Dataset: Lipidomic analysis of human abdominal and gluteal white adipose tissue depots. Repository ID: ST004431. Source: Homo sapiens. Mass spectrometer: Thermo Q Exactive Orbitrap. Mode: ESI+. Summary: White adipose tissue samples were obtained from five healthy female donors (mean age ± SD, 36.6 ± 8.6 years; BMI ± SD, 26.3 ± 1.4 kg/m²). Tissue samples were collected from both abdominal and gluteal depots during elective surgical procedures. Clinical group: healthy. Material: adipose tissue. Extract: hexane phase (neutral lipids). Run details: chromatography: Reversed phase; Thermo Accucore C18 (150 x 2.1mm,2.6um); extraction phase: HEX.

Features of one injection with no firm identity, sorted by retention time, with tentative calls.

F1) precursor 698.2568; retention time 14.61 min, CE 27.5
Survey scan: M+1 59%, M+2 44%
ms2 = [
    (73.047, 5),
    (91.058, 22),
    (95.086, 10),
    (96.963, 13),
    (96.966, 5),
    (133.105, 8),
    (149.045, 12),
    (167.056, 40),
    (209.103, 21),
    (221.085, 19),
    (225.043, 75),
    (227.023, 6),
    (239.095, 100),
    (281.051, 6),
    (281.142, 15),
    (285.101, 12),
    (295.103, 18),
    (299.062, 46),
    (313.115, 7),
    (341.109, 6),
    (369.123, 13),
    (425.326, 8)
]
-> Reads as siloxane background ion. (p = 0.95)

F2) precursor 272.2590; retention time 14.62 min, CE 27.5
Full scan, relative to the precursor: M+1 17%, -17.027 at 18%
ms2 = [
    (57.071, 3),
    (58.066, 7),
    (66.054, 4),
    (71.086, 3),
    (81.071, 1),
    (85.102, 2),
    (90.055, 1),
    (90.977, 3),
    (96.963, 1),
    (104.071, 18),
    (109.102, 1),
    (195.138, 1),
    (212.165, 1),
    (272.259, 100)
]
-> Likely 2-(Dodecyldimethylammonio)acetate, CCCCCCCCCCCC[N+](C)(C)CC(=O)[O-] or a close isomer (C16H33NO2, [M+H]+). (p = 0.72).
Peaks:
- m/z 272.259 C16H34NO2+ precursor
- m/z 109.102 C8H13+
- m/z 104.071 C4H10NO2+
- m/z 90.055 C3H8NO2+
- m/z 85.102 C6H13+
- m/z 81.071 C6H9+
- m/z 71.086 C5H11+
- m/z 58.066 C3H8N+
- m/z 57.071 C4H9+
Possible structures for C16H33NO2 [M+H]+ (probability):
- 2-(Dodecyldimethylammonio)acetate, CCCCCCCCCCCC[N+](C)(C)CC(=O)[O-]: 0.72
- other: 0.28

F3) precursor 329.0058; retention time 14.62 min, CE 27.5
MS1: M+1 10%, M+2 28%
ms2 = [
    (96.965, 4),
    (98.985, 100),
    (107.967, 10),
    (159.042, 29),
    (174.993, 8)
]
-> Ion formula probably C9H19Cl3O4P+. Class: Organic phosphoric acids and derivatives. The selected precursor is its M+2 isotope peak. (p = 0.86)

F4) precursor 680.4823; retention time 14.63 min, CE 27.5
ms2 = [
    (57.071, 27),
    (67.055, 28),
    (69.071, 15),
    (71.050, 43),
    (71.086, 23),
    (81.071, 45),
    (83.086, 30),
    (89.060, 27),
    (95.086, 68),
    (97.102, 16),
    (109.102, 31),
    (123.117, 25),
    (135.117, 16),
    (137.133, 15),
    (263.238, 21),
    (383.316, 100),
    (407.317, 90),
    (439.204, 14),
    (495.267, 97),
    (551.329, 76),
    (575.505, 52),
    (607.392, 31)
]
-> Composition C42H67NO4P+; not identified further. Another ion of the same compound would help confirm this. (p = 0.97) The spectrum may be mixed.
Peaks:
- m/z 551.329 C34H48O4P+
- m/z 495.267 C30H40O4P+
- m/z 439.204 C26H32O4P+
- m/z 263.238 C18H31O+
- m/z 109.102 C8H13+
- m/z 97.102 C7H13+
- m/z 95.086 C7H11+
- m/z 83.086 C6H11+
- m/z 81.071 C6H9+
- m/z 71.086 C5H11+
- m/z 71.050 C4H7O+
- m/z 69.071 C5H9+
- m/z 67.055 C5H7+
- m/z 57.071 C4H9+

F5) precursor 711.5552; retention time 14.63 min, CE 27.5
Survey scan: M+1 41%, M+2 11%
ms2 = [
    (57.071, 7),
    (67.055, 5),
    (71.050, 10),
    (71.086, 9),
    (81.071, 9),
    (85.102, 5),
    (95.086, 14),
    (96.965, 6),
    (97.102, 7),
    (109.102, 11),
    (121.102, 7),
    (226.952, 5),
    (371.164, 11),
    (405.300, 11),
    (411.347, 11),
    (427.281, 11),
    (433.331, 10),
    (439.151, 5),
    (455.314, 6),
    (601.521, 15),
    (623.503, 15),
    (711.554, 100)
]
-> Ion formula probably C43H76NaO6+.
Peaks:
- m/z 711.554 C43H76NaO6+ precursor
- m/z 623.503 C39H68NaO4+
- m/z 455.314 C27H44NaO4+
- m/z 433.331 C25H46NaO4+
- m/z 411.347 C23H48NaO4+
- m/z 405.300 C23H42NaO4+
- m/z 109.102 C8H13+
- m/z 97.102 C7H13+
- m/z 95.086 C7H11+
- m/z 85.102 C6H13+
- m/z 81.071 C6H9+
- m/z 71.086 C5H11+
- m/z 71.050 C4H7O+
- m/z 67.055 C5H7+
- m/z 57.071 C4H9+

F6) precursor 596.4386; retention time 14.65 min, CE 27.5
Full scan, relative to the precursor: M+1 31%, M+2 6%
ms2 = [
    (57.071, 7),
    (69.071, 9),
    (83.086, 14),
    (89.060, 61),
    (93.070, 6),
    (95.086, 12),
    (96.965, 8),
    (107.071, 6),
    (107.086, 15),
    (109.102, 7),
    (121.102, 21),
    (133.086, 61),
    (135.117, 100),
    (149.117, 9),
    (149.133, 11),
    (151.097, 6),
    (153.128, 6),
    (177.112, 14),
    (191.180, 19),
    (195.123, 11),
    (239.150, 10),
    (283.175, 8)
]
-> Ion formula probably C30H62NO10+. (p = 0.52).
Peaks:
- m/z 239.150 C10H23O6+
- m/z 195.123 C8H19O5+
- m/z 191.180 C14H23+
- m/z 177.112 C8H17O4+
- m/z 153.128 C10H17O+
- m/z 151.097 C6H15O4+
- m/z 133.086 C6H13O3+
- m/z 109.102 C8H13+
- m/z 107.086 C8H11+
- m/z 107.071 C4H11O3+
- m/z 95.086 C7H11+
- m/z 93.070 C7H9+
- m/z 89.060 C4H9O2+
- m/z 83.086 C6H11+
- m/z 69.071 C5H9+
- m/z 57.071 C4H9+

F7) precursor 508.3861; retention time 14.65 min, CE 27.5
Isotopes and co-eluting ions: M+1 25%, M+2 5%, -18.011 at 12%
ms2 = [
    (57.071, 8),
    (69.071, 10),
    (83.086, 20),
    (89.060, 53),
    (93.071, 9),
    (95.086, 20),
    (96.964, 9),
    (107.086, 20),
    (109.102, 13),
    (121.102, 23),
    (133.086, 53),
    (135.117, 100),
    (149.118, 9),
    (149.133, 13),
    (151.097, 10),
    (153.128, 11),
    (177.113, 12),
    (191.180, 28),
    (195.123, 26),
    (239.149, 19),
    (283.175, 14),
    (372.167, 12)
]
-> Ion C26H54NO8+, likely [M+NH4]+ of C26H50O8; structure open. (p = 0.77).
Peaks:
- m/z 239.149 C10H23O6+
- m/z 195.123 C8H19O5+
- m/z 191.180 C14H23+
- m/z 177.113 C8H17O4+
- m/z 153.128 C10H17O+
- m/z 151.097 C6H15O4+
- m/z 133.086 C6H13O3+
- m/z 109.102 C8H13+
- m/z 107.086 C8H11+
- m/z 95.086 C7H11+
- m/z 93.071 C7H9+
- m/z 89.060 C4H9O2+
- m/z 83.086 C6H11+
- m/z 69.071 C5H9+
- m/z 57.071 C4H9+

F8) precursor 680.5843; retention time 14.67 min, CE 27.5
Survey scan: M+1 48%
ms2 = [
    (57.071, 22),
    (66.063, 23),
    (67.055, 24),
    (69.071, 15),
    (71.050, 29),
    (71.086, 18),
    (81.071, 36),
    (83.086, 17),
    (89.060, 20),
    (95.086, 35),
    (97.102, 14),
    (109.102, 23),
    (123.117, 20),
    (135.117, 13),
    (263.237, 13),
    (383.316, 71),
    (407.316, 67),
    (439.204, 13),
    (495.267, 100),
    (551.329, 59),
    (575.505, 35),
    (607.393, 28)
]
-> Composition C41H78NO6+; not identified further. Class: Glycerolipids. (p = 0.97).
Peaks:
- m/z 575.505 C37H67O4+
- m/z 407.316 C25H43O4+
- m/z 383.316 C23H43O4+
- m/z 263.237 C18H31O+
- m/z 109.102 C8H13+
- m/z 97.102 C7H13+
- m/z 95.086 C7H11+
- m/z 83.086 C6H11+
- m/z 81.071 C6H9+
- m/z 71.086 C5H11+
- m/z 71.050 C4H7O+
- m/z 69.071 C5H9+
- m/z 67.055 C5H7+
- m/z 57.071 C4H9+

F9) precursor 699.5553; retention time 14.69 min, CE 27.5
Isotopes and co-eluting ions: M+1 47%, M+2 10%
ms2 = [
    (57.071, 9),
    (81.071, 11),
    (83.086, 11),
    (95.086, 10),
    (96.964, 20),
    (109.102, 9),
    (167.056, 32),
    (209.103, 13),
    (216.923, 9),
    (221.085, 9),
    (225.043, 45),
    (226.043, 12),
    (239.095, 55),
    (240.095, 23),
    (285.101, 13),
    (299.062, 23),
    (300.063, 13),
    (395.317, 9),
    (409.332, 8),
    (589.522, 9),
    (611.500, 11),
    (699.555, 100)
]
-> Ion formula probably C42H76NaO6+.

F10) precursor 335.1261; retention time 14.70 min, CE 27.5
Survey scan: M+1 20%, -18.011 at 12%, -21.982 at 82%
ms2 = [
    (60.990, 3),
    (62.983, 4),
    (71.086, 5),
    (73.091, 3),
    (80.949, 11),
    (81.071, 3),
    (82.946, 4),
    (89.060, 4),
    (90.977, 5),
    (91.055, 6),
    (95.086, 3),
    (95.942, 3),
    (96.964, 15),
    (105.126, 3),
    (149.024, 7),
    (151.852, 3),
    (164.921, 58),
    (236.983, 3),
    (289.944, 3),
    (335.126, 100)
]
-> Composition C19H20NaO4+; not identified further. Another ion of the same compound would help confirm this.

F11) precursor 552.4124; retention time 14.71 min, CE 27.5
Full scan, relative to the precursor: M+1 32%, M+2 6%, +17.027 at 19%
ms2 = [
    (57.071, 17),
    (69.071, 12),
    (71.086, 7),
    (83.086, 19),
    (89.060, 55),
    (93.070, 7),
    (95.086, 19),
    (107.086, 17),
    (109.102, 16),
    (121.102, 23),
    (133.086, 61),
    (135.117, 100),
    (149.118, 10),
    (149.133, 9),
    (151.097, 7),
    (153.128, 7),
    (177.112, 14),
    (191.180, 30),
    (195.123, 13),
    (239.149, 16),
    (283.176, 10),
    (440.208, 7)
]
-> Ion formula probably C28H58NO9+. (p = 0.64).
Peaks:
- m/z 283.176 C12H27O7+
- m/z 239.149 C10H23O6+
- m/z 195.123 C8H19O5+
- m/z 191.180 C14H23+
- m/z 177.112 C8H17O4+
- m/z 153.128 C10H17O+
- m/z 151.097 C6H15O4+
- m/z 133.086 C6H13O3+
- m/z 109.102 C8H13+
- m/z 107.086 C8H11+
- m/z 95.086 C7H11+
- m/z 93.070 C7H9+
- m/z 89.060 C4H9O2+
- m/z 83.086 C6H11+
- m/z 71.086 C5H11+
- m/z 69.071 C5H9+
- m/z 57.071 C4H9+

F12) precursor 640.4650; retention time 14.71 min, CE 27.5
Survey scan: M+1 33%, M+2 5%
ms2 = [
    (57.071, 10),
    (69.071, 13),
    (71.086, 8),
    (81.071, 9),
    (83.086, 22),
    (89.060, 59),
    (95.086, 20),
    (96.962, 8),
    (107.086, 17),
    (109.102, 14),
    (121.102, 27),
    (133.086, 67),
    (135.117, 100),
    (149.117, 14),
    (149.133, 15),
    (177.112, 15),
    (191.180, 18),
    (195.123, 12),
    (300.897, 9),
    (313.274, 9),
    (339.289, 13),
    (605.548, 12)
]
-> Ion formula probably C32H66NO11+. This spectrum alone may not be enough to confirm it. (p = 0.79).
Peaks:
- m/z 195.123 C8H19O5+
- m/z 191.180 C14H23+
- m/z 177.112 C8H17O4+
- m/z 133.086 C6H13O3+
- m/z 109.102 C8H13+
- m/z 107.086 C8H11+
- m/z 95.086 C7H11+
- m/z 89.060 C4H9O2+
- m/z 83.086 C6H11+
- m/z 81.071 C6H9+
- m/z 71.086 C5H11+
- m/z 69.071 C5H9+
- m/z 57.071 C4H9+

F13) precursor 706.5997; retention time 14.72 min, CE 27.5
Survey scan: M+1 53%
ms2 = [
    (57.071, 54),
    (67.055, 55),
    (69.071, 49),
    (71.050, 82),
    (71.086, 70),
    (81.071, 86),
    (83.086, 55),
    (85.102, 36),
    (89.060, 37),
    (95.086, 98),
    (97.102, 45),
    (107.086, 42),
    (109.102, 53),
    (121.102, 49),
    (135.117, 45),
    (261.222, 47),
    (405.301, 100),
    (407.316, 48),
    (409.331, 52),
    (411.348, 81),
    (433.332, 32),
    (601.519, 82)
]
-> Ion formula probably C43H80NO6+.
Peaks:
- m/z 433.332 C27H45O4+
- m/z 411.348 C25H47O4+
- m/z 407.316 C25H43O4+
- m/z 405.301 C25H41O4+
- m/z 261.222 C18H29O+
- m/z 109.102 C8H13+
- m/z 107.086 C8H11+
- m/z 97.102 C7H13+
- m/z 95.086 C7H11+
- m/z 85.102 C6H13+
- m/z 83.086 C6H11+
- m/z 81.071 C6H9+
- m/z 71.086 C5H11+
- m/z 71.050 C4H7O+
- m/z 69.071 C5H9+
- m/z 67.055 C5H7+
- m/z 57.071 C4H9+

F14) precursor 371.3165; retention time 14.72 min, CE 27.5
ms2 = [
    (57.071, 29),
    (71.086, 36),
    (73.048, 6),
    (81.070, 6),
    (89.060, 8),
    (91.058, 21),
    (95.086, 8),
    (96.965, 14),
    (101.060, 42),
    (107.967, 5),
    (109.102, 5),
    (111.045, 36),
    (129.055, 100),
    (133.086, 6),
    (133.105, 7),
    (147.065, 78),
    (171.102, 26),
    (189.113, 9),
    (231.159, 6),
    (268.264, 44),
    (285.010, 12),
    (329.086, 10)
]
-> Tentatively Di(2-ethylhexyl) adipate, CCCCC(CC)COC(=O)CCCCC(=O)OCC(CC)CCCC (C22H42O4, [M+H]+). Class: Fatty Acyls. (p = 0.68) The spectrum may be mixed.
Peaks:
- m/z 231.159 C12H23O4+
- m/z 189.113 C9H17O4+
- m/z 171.102 C9H15O3+
- m/z 147.065 C6H11O4+
- m/z 129.055 C6H9O3+
- m/z 111.045 C6H7O2+
- m/z 109.102 C8H13+
- m/z 101.060 C5H9O2+
- m/z 95.086 C7H11+
- m/z 81.070 C6H9+
- m/z 71.086 C5H11+
- m/z 57.071 C4H9+
Possible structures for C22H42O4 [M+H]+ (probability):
- Di(2-ethylhexyl) adipate, CCCCC(CC)COC(=O)CCCCC(=O)OCC(CC)CCCC: 0.68
- Dioctyl adipate, CCCCCCCCOC(=O)CCCCC(=O)OCCCCCCCC: 0.08
- other: 0.24

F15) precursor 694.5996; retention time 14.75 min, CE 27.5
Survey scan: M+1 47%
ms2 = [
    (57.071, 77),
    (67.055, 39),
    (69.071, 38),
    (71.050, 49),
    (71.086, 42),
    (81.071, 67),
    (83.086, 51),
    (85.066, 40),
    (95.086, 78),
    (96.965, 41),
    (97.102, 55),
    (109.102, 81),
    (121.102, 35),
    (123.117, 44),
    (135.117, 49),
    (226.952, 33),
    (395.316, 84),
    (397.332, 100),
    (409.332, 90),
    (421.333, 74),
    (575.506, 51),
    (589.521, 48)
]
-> Ion formula probably C42H80NO6+.
Peaks:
- m/z 589.521 C38H69O4+
- m/z 575.506 C37H67O4+
- m/z 421.333 C26H45O4+
- m/z 397.332 C24H45O4+
- m/z 395.316 C24H43O4+
- m/z 109.102 C8H13+
- m/z 97.102 C7H13+
- m/z 95.086 C7H11+
- m/z 85.066 C5H9O+
- m/z 83.086 C6H11+
- m/z 81.071 C6H9+
- m/z 71.086 C5H11+
- m/z 71.050 C4H7O+
- m/z 69.071 C5H9+
- m/z 67.055 C5H7+
- m/z 57.071 C4H9+

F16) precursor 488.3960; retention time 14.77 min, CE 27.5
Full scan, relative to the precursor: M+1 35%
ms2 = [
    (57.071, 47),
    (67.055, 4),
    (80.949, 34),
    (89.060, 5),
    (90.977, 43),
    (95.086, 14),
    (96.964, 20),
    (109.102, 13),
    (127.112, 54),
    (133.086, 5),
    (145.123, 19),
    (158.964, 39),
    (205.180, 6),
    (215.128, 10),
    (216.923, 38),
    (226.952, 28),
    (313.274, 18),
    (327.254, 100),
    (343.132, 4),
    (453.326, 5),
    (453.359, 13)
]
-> Ion formula probably C27H54NO6+.
Peaks:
- m/z 453.359 C27H49O5+
- m/z 327.254 C19H35O4+
- m/z 313.274 C19H37O3+
- m/z 215.128 C11H19O4+
- m/z 205.180 C11H25O3+
- m/z 145.123 C8H17O2+
- m/z 127.112 C8H15O+
- m/z 109.102 C8H13+
- m/z 95.086 C7H11+
- m/z 67.055 C5H7+
- m/z 57.071 C4H9+

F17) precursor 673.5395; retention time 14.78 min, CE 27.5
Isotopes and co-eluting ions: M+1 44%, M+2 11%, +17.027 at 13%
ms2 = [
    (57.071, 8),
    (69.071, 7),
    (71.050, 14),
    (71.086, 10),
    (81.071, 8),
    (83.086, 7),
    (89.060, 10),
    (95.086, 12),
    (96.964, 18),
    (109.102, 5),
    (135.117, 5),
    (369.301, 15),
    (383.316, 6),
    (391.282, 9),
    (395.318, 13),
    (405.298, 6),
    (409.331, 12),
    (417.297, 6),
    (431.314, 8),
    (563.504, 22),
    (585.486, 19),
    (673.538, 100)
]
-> Ion formula probably C40H74NaO6+.
Peaks:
- m/z 673.538 C40H74NaO6+ precursor
- m/z 563.504 C34H68NaO4+
- m/z 409.331 C23H46NaO4+
- m/z 405.298 C23H42NaO4+
- m/z 395.318 C24H43O4+
- m/z 109.102 C8H13+
- m/z 95.086 C7H11+
- m/z 83.086 C6H11+
- m/z 81.071 C6H9+
- m/z 71.086 C5H11+
- m/z 71.050 C4H7O+
- m/z 69.071 C5H9+
- m/z 57.071 C4H9+

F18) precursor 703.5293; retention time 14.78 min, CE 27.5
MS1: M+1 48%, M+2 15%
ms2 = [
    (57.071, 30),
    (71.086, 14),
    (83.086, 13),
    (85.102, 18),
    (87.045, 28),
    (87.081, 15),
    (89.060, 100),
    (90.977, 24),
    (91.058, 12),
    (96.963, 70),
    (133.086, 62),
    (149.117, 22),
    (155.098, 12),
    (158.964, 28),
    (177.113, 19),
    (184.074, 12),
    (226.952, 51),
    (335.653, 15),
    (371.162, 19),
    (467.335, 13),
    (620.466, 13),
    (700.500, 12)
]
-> Composition C41H76KO6+; not identified further. Another ion of the same compound would help confirm this.

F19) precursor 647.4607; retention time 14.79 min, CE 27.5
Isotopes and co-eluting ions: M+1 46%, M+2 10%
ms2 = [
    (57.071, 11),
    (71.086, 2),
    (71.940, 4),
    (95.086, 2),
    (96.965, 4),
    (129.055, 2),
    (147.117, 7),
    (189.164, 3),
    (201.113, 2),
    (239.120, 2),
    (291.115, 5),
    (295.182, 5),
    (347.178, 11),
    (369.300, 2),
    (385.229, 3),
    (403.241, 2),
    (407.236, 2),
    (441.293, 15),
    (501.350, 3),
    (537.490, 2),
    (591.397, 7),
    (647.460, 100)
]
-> Tentatively Irgafos 168, CC(C)(C)c1ccc(OP(Oc2ccc(C(C)(C)C)cc2C(C)(C)C)Oc2ccc(C(C)(C)C)cc2C(C)(C)C)c(C(C)(C)C)c1 (C42H63O3P, [M+H]+). Class: Benzene and substituted derivatives. (p = 0.58).
Peaks:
- m/z 647.460 C42H64O3P+ precursor
- m/z 501.350 C31H50O3P+
- m/z 403.241 C24H36O3P+
- m/z 347.178 C20H28O3P+
- m/z 291.115 C16H20O3P+
- m/z 189.164 C14H21+
- m/z 147.117 C11H15+
- m/z 95.086 C7H11+
- m/z 71.086 C5H11+
- m/z 57.071 C4H9+
Possible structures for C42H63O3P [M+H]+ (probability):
- Irgafos 168, CC(C)(C)c1ccc(OP(Oc2ccc(C(C)(C)C)cc2C(C)(C)C)Oc2ccc(C(C)(C)C)cc2C(C)(C)C)c(C(C)(C)C)c1: 0.58
- tris(3,5-ditert-butylphenyl) phosphite, CC(C)(C)c1cc(OP(Oc2cc(C(C)(C)C)cc(C(C)(C)C)c2)Oc2cc(C(C)(C)C)cc(C(C)(C)C)c2)cc(C(C)(C)C)c1: 0.07
- other: 0.35

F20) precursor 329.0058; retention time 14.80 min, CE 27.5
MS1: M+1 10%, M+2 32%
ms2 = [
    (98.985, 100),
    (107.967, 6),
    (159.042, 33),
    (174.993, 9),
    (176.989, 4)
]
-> Ion formula probably C9H19Cl3O4P+. The selected precursor is its M+2 isotope peak.

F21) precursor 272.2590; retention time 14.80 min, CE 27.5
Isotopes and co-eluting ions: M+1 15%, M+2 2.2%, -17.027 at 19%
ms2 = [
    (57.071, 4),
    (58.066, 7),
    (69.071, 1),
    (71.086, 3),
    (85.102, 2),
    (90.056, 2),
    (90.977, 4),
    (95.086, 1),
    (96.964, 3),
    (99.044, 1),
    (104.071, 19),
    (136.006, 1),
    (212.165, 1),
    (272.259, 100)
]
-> [M+H]+ of C16H33NO2; a weak lead is 2-(Dodecyldimethylammonio)acetate, CCCCCCCCCCCC[N+](C)(C)CC(=O)[O-] or something close to it. Class: Carboxylic acids and derivatives. (p = 0.70).
Peaks:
- m/z 272.259 C16H34NO2+ precursor
- m/z 104.071 C4H10NO2+
- m/z 99.044 C5H7O2+
- m/z 95.086 C7H11+
- m/z 90.056 C3H8NO2+
- m/z 85.102 C6H13+
- m/z 71.086 C5H11+
- m/z 69.071 C5H9+
- m/z 58.066 C3H8N+
- m/z 57.071 C4H9+
Possible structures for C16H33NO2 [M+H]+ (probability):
- 2-(Dodecyldimethylammonio)acetate, CCCCCCCCCCCC[N+](C)(C)CC(=O)[O-]: 0.70
- other: 0.30

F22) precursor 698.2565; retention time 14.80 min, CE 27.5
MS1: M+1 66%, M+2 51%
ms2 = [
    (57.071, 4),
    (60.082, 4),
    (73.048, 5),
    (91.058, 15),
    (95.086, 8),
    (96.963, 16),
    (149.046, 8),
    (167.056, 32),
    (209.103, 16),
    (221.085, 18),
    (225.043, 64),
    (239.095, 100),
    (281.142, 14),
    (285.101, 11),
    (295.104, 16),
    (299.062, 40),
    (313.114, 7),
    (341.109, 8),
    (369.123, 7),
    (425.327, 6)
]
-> Reads as siloxane background ion. (p = 0.95)
